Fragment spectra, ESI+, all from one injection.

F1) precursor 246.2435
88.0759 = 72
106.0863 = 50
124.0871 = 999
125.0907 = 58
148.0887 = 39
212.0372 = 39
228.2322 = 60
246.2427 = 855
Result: Ion formula C14H32NO2+; adduct and structure open. Eluted at 3.7 min.

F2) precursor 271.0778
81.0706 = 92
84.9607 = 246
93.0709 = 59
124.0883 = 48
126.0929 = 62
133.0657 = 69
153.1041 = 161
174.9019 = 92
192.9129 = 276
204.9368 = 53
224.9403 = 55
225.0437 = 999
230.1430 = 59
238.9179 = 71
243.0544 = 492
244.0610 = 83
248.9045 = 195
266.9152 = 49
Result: Likely siloxane background ion. This scan alone may not settle the call. Eluted at 3.7 min.

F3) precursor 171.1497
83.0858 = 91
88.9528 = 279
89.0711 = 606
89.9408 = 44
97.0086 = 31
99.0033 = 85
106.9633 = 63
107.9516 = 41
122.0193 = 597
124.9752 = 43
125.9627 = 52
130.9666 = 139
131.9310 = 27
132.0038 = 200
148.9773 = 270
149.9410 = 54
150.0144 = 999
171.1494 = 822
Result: Tentative composition C9H19N2O+. This spectrum alone may not be enough to confirm it. Some main peaks are unassigned, so the spectrum may be mixed. Eluted at 3.7 min.

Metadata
Species: Zea mays
MS platform: Q-Exactive
Preparation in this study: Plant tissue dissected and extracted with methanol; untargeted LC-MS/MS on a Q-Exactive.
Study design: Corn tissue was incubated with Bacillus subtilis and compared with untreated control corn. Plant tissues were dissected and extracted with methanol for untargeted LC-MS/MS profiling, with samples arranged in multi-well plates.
Treatment: untreated control
Extract: methanol
Material: corn plant tissue
Data set: Corn-Bacillus Interaction V
Keywords: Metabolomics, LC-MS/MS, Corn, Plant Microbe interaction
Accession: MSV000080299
